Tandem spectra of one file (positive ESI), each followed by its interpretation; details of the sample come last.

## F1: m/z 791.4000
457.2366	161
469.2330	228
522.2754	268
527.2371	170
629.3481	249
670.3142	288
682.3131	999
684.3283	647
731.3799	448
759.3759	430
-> Ion C46H55N4O8+, likely [M+H]+ of C46H54N4O8; structure open. This scan alone may not settle the call. RT 179 s.

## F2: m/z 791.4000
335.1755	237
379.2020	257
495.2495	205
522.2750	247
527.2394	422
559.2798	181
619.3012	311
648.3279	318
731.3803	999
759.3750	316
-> Fragment formulas: 759.3750 C45H51N4O7+, 731.3803 C44H51N4O6+, 335.1755 C21H23N2O2+. Ion C46H55N4O8+, likely [M+H]+ of C46H54N4O8; structure open. RT 174 s.

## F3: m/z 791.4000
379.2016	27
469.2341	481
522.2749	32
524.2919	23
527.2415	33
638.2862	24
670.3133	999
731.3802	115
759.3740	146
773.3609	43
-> Ion C46H55N4O8+, likely [M+H]+ of C46H54N4O8; structure open. This scan alone may not settle the call. RT 183 s.

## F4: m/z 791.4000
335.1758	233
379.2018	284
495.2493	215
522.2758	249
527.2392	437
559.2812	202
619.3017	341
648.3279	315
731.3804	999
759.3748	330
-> Main product ions: 759.3748 C45H51N4O7+, 731.3804 C44H51N4O6+, 379.2018 C23H27N2O3+, 335.1758 C21H23N2O2+. Ion C46H55N4O8+, likely [M+H]+ of C46H54N4O8; structure open. RT 173 s.

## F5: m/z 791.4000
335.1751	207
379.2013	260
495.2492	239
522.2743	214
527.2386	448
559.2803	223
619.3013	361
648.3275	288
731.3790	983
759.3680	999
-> Main product ions: 731.3790 C44H51N4O6+, 335.1751 C21H23N2O2+. Ion C46H55N4O8+, likely [M+H]+ of C46H54N4O8; structure open. RT 164 s.

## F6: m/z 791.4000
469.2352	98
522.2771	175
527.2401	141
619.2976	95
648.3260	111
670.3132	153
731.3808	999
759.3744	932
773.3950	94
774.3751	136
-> Ion C46H55N4O8+, likely [M+H]+ of C46H54N4O8; structure open. This scan alone may not settle the call. RT 169 s.

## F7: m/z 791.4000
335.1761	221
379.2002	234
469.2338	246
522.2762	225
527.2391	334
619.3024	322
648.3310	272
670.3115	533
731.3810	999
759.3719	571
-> Fragment formulas: 759.3719 C45H51N4O7+, 731.3810 C44H51N4O6+. Ion C46H55N4O8+, likely [M+H]+ of C46H54N4O8; structure open. RT 177 s.

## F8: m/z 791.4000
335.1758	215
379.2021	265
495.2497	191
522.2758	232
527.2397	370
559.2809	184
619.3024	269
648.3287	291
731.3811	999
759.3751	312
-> Fragment formulas: 759.3751 C45H51N4O7+, 731.3811 C44H51N4O6+. Ion C46H55N4O8+, likely [M+H]+ of C46H54N4O8; structure open. RT 171 s.

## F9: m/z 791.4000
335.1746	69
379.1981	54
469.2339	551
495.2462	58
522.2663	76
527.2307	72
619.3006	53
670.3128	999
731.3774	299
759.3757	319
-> Ion C46H55N4O8+, likely [M+H]+ of C46H54N4O8; structure open. This scan alone may not settle the call. RT 182 s.

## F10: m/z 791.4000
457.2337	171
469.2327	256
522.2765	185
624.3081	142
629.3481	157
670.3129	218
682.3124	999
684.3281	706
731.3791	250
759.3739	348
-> Ion C46H55N4O8+, likely [M+H]+ of C46H54N4O8; structure open. This scan alone may not settle the call. RT 180 s.

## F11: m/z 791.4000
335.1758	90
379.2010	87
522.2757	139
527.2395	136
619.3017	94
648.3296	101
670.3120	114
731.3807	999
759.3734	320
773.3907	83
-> Fragment formulas: 759.3734 C45H51N4O7+, 731.3807 C44H51N4O6+, 335.1758 C21H23N2O2+. Ion C46H55N4O8+, likely [M+H]+ of C46H54N4O8; structure open. RT 170 s.

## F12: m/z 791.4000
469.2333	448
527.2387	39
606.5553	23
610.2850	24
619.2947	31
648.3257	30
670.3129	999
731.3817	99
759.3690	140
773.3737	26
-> Ion C46H55N4O8+, likely [M+H]+ of C46H54N4O8; structure open. This scan alone may not settle the call. RT 189 s.

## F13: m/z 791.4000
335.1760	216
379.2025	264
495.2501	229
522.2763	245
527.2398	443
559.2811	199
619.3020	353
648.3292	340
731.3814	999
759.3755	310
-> Assigned ions: 759.3755 C45H51N4O7+, 731.3814 C44H51N4O6+. Ion C46H55N4O8+, likely [M+H]+ of C46H54N4O8; structure open. RT 172 s.

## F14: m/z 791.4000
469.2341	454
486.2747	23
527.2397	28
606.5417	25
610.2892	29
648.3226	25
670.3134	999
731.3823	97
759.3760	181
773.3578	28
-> Ion C46H55N4O8+, likely [M+H]+ of C46H54N4O8; structure open. This scan alone may not settle the call. RT 188 s.

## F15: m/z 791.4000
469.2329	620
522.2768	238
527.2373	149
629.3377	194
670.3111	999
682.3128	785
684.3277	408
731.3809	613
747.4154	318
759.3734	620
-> Ion C46H55N4O8+, likely [M+H]+ of C46H54N4O8; structure open. This scan alone may not settle the call. RT 181 s.

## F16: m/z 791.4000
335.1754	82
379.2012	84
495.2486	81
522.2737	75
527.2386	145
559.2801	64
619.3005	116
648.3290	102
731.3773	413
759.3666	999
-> Fragments: 731.3773 C44H51N4O6+, 522.2737 C33H36N3O3+, 335.1754 C21H23N2O2+. Ion C46H55N4O8+, likely [M+H]+ of C46H54N4O8; structure open. RT 165 s.

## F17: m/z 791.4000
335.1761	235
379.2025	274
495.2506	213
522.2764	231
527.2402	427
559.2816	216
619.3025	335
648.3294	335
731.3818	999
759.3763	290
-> Assigned ions: 759.3763 C45H51N4O7+, 731.3818 C44H51N4O6+. Ion C46H55N4O8+, likely [M+H]+ of C46H54N4O8; structure open. RT 172 s.

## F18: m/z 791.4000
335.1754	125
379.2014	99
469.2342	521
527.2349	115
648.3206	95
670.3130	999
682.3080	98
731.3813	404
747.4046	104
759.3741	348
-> Ion C46H55N4O8+, likely [M+H]+ of C46H54N4O8; structure open. This scan alone may not settle the call. RT 181 s.

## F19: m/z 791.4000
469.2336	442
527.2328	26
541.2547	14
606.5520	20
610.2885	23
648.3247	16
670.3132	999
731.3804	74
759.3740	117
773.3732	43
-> Ion C46H55N4O8+, likely [M+H]+ of C46H54N4O8; structure open. This scan alone may not settle the call. RT 187 s.

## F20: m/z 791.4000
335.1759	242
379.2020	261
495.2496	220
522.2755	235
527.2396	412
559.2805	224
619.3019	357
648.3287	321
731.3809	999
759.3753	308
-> Ion C46H55N4O8+, likely [M+H]+ of C46H54N4O8; structure open. RT 173 s.

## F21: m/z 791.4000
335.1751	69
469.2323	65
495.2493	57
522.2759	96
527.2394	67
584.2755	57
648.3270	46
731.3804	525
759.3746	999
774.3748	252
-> Ion C46H55N4O8+, likely [M+H]+ of C46H54N4O8; structure open. This scan alone may not settle the call. RT 168 s.

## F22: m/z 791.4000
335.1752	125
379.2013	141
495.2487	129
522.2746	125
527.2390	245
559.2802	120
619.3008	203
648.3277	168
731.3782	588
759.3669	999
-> Fragments: 731.3782 C44H51N4O6+, 335.1752 C21H23N2O2+. Ion C46H55N4O8+, likely [M+H]+ of C46H54N4O8; structure open. RT 165 s.

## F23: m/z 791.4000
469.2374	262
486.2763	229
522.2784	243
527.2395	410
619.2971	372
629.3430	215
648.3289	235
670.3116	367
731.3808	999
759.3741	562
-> Fragments: 759.3741 C45H51N4O7+, 731.3808 C44H51N4O6+. Ion C46H55N4O8+, likely [M+H]+ of C46H54N4O8; structure open. RT 178 s.

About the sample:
Source: Catharanthus roseus
Instrument: LTQ Orbitrap Elite
Extract: methanol crude extract
Method: positive mode, targeted MS/MS precursors 791, 793
Material: petal
Title: Vinca alkaloid analysis of the petal of Catharanthus roseus by LC-ESI-Orbitrap
Repository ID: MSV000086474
